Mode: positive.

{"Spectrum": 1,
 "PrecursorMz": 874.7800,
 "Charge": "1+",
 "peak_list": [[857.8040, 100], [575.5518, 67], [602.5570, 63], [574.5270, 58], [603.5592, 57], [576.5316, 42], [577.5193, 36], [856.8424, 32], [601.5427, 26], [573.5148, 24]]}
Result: Tentative composition C55H104NO6+. RT 4132 s.

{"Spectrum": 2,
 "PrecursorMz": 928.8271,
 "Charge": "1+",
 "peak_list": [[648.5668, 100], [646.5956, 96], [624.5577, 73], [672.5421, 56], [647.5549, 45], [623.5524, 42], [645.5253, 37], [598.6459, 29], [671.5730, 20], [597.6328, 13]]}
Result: Tentative composition C59H110NO6+. RT 4139 s.

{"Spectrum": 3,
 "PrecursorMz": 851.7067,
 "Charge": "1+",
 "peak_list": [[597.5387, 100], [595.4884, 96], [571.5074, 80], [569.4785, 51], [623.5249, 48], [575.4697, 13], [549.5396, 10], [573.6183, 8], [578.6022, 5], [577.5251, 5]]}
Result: Tentative composition C53H96NaO6+. This scan alone may not settle the call. Confidence 0.87. RT 4142 s.
Fragment ions: 549.5396 = C40H69+ | 569.4785 = C34H65O6+ | 571.5074 = C38H67O3+ | 623.5249 = C38H71O6+

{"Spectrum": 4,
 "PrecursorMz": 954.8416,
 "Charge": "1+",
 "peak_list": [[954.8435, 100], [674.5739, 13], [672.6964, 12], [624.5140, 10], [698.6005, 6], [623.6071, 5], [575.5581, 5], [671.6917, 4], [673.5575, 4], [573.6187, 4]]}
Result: Tentative composition C61H112NO6+. Class: Glycerolipids. Confidence 0.76. RT 4145 s.
Fragment ions: 623.6071 = C44H79O+ | 624.5140 = C37H70NO6+ | 672.6964 = C46H90NO+ | 673.5575 = C42H75NO5+• | 954.8435 = precursor

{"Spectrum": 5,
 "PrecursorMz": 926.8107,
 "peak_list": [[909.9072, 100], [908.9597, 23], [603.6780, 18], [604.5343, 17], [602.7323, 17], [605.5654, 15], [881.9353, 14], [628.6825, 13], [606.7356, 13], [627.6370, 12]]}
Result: Tentative composition C59H108NO6+. RT 4147 s.

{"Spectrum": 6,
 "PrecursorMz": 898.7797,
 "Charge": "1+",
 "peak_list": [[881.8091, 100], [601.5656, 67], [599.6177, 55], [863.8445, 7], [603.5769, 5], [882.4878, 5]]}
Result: Tentative composition C57H104NO6+. This scan alone may not settle the call. RT 4149 s.

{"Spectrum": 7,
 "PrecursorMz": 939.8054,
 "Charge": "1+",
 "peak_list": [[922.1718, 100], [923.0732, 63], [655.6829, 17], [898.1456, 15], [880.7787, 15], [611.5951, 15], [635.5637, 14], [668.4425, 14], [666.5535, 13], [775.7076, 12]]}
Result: The ion is C59H107N2O6+. This ion alone may not settle the call. RT 4149 s.

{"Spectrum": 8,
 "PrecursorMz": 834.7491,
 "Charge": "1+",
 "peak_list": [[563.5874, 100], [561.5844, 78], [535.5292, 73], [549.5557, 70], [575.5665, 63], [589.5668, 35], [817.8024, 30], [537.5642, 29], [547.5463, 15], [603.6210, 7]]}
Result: Tentative composition C52H100NO6+. RT 4155 s.

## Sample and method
Source: Mus musculus
MS platform: LTQ Orbitrap Velos Pro
Material: lung
Method: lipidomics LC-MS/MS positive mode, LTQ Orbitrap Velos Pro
Time: 2 days
Title: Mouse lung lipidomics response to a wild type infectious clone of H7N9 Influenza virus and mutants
Keywords: omics, lipidomics, H7N9
